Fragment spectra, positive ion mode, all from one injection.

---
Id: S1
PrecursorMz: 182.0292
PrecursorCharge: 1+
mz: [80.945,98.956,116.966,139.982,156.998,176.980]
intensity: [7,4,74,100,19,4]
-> Reads as inorganic or metal-containing ion. (p = 0.80). Eluted at 562 s.

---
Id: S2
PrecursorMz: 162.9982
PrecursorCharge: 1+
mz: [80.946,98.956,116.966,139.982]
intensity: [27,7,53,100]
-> Reads as inorganic or metal-containing ion. (p = 0.80). Eluted at 563 s.

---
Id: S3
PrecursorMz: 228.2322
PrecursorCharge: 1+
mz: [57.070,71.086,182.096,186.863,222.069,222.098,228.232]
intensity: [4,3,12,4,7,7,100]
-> Best ion formula, uncertain: C14H30NO+. Eluted at 561 s.

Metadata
The study covers: Botrytis cinerea, Bacillus subtilis
Acquired on: Q Exactive HF
Method: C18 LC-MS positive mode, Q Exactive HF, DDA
Title: Botrytis-Bacillus - Interaction
Repository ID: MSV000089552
